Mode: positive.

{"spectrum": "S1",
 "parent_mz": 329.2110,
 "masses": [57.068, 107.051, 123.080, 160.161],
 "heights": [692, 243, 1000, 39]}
C21H29O3+; most likely C21H28O3 as [M+H]+. No structure assigned. It comes off at 8.2 min.
Fragment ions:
- 123.080: C8H11O+

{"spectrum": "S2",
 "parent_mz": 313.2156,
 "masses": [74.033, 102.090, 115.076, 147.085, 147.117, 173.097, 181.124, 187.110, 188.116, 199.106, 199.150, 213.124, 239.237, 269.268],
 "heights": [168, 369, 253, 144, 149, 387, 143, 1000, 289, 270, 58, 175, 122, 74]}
Tentative composition C21H29O2+. Some main peaks are unassigned, so the spectrum may be mixed. It comes off at 8.3 min.

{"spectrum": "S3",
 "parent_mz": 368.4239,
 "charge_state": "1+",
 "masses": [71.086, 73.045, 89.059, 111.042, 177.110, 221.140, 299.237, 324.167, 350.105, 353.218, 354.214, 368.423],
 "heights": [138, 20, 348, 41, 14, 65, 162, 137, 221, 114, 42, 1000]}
Ion formula C25H54N+; adduct and structure open. This scan alone may not settle the call. It comes off at 8.3 min.

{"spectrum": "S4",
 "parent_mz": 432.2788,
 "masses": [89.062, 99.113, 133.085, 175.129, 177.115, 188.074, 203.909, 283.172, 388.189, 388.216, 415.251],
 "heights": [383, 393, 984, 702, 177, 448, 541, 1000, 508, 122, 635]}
Tentative composition C18H42NO10+. This spectrum alone may not be enough to confirm it. Some main peaks are unassigned, so the spectrum may be mixed. It comes off at 8.3 min.

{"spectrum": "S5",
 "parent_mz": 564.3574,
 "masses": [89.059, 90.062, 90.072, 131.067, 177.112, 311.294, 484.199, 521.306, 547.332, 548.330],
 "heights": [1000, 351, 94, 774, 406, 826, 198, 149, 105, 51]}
Likely dodecaethylene glycol, OCCOCCOCCOCCOCCOCCOCCOCCOCCOCCOCCOCCO (C24H50O13, [M+NH4]+). It comes off at 8.3 min.

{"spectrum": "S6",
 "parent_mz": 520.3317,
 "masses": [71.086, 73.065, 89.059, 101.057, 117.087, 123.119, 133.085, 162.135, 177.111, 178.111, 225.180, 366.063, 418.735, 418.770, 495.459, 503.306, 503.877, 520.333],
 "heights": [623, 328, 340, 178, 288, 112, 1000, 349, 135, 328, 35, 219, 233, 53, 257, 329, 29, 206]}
Tentative composition C22H50NO12+. It comes off at 8.4 min.

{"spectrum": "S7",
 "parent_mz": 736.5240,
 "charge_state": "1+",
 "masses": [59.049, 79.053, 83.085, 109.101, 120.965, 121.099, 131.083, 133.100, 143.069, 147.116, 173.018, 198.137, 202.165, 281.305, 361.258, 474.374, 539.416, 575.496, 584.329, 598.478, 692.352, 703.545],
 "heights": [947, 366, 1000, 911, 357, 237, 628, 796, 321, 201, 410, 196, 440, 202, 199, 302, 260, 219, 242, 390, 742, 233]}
By mass alone: 147.116 C11H15+, 109.101 C8H13+, 83.085 C6H11+, 79.053 C6H7+, 59.049 C3H7O+. It comes off at 8.5 min.

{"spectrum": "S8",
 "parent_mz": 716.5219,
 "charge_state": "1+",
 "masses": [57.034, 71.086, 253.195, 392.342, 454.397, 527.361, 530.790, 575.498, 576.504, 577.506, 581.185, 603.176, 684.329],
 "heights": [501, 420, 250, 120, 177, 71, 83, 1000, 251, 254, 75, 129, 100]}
C39H75NO8P+; most likely C39H74NO8P as [M+H]+. No structure assigned. It comes off at 8.5 min.
Fragment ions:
- 253.195: C19H25+
- 71.086: C5H11+
- 57.034: C3H5O+

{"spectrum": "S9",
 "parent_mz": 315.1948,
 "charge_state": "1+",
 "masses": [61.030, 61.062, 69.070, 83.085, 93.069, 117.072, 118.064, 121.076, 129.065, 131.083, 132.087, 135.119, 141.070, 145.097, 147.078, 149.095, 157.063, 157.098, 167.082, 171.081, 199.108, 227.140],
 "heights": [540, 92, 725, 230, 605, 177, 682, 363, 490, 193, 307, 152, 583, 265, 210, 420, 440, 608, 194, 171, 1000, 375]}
Ion formula C20H27O3+; adduct and structure open. It comes off at 8.7 min.

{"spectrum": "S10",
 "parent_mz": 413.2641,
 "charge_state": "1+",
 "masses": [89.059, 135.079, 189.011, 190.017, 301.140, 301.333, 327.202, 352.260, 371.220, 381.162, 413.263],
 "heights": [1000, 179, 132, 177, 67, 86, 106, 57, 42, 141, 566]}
Tentative composition C24H38NaO4+. This scan alone may not settle the call. It comes off at 8.8 min.
Fragment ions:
- 413.263: precursor
- 371.220: C21H32NaO4+
- 301.140: C16H22NaO4+
- 135.079: C7H12NaO+

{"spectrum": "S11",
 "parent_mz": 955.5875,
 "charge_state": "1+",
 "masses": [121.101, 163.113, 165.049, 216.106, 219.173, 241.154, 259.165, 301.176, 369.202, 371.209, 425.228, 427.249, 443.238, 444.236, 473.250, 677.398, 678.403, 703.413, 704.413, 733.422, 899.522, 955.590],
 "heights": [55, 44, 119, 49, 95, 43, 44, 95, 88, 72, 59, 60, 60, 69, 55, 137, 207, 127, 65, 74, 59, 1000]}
Losses from the precursor: C4H8 to 899.522. By mass alone: 121.101 C9H13+. It comes off at 8.9 min.

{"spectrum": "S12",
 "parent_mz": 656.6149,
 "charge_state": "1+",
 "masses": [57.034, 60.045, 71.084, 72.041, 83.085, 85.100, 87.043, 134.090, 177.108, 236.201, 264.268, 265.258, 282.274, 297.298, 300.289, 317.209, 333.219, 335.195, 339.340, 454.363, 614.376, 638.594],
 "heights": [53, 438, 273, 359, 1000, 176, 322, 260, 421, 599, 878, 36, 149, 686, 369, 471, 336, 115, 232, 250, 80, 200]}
By mass alone: 83.085 C6H11+, 60.045 C2H6NO+, 57.034 C3H5O+. It comes off at 9.0 min.

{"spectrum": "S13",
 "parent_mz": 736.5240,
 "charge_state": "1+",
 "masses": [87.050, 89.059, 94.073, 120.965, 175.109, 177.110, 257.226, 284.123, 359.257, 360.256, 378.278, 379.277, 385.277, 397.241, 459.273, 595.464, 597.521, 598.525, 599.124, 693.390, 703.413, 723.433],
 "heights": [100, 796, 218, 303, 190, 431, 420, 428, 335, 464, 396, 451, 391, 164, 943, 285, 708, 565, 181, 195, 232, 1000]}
Tentative composition C42H75NO7P+. This scan alone may not settle the call. It comes off at 9.0 min.
Fragment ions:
- 597.521: C40H69O3+
- 397.241: C28H31NO+•
- 385.277: C28H35N+•
- 359.257: C23H35O3+
- 257.226: C19H29+

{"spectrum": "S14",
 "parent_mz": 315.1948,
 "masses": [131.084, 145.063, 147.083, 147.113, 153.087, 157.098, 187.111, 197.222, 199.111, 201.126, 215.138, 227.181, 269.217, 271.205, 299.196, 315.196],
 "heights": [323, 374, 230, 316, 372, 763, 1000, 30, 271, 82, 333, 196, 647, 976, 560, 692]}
Tentative composition C20H27O3+. Some main peaks are unassigned, so the spectrum may be mixed. It comes off at 9.1 min.

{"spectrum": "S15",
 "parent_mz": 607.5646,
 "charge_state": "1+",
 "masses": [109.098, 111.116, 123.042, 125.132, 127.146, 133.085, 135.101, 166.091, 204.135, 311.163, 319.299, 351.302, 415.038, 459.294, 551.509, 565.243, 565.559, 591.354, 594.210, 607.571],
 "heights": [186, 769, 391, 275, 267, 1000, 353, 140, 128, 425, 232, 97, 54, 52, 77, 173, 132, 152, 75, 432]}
Formula candidates: C39H75O4+ (50% of fragment height). The first would be C39H74O4 as [M+H]+. Under C39H75O4+: assigned ions: 319.299 C22H39O+, 135.101 C6H15O3+, 125.132 C9H17+, 111.116 C8H15+. It comes off at 9.2 min.

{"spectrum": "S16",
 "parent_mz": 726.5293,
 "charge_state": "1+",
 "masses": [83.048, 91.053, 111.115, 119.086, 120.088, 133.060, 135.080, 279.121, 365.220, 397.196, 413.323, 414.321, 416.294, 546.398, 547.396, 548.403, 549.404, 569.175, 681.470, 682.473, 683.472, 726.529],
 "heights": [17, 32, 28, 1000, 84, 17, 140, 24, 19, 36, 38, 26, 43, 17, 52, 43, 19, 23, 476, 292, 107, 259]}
Losses from the precursor: C2H7N to 681.470. By mass alone: 119.086 C9H11+. It comes off at 10.4 min.

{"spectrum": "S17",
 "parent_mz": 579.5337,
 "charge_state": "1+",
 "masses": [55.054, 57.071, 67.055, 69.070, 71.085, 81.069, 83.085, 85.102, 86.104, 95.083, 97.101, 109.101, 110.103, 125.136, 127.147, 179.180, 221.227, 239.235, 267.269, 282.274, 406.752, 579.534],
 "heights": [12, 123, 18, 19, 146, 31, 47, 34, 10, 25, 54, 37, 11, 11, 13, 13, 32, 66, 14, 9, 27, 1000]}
C37H71O4+; most likely C37H72O5 as [M+H-H2O]+. No structure assigned. It comes off at 11.1 min.
Fragment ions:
- 579.534: precursor
- 267.269: C18H35O+
- 239.235: C16H31O+
- 221.227: C16H29+
- 179.180: C13H23+
- 109.101: C8H13+
- 97.101: C7H13+
- 85.102: C6H13+
- 83.085: C6H11+
- 81.069: C6H9+
- 71.085: C5H11+
- 69.070: C5H9+
- 67.055: C5H7+
- 57.071: C4H9+
- 55.054: C4H7+

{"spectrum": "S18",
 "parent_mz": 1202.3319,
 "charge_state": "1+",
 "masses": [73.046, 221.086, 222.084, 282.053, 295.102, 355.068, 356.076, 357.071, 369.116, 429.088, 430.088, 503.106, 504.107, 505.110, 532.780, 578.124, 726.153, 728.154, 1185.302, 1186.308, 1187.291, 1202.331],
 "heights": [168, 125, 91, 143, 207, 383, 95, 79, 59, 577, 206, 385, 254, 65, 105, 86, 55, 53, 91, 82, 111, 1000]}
Likely siloxane background ion. This scan alone may not settle the call. It comes off at 11.4 min.

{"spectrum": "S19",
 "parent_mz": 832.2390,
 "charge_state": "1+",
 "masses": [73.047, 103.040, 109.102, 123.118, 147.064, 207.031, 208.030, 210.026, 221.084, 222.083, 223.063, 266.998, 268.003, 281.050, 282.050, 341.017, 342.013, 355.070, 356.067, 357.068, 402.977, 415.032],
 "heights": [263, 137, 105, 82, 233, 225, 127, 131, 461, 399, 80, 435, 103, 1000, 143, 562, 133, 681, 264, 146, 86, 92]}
By mass alone: 109.102 C8H13+, 103.040 C4H7O3+. It comes off at 13.6 min.

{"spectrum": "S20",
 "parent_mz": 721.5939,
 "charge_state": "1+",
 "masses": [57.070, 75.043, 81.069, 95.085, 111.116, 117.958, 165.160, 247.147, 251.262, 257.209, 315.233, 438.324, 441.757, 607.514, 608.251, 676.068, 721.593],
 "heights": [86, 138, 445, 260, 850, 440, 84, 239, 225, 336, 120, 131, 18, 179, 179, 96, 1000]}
By mass alone: 111.116 C8H15+, 95.085 C7H11+, 57.070 C4H9+. It comes off at 13.8 min.

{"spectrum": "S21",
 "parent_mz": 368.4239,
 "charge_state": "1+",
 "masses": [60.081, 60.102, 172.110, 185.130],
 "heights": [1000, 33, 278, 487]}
[M]+ of C25H54N; probably docosyl(trimethyl)azanium, CCCCCCCCCCCCCCCCCCCCCC[N+](C)(C)C or a near isomer. This scan alone may not settle the call. It comes off at 14.3 min.
Fragment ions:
- 60.081: C3H10N+
Chance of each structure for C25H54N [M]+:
- 0.71 docosyl(trimethyl)azanium, CCCCCCCCCCCCCCCCCCCCCC[N+](C)(C)C
- 0.29 none of these

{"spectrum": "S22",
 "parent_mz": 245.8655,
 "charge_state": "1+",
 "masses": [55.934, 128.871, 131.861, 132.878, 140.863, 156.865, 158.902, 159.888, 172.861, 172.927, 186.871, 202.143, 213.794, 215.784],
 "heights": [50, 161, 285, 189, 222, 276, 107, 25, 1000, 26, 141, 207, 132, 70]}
Likely inorganic or metal-containing ion. It comes off at 15.1 min.

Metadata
Instrument: 6545 Q-TOF LC/MS
Study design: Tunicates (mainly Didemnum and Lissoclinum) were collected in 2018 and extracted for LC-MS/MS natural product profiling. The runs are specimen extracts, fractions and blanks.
Method: Agilent 6545 Q-TOF LC/MS
Run type: blank
Title: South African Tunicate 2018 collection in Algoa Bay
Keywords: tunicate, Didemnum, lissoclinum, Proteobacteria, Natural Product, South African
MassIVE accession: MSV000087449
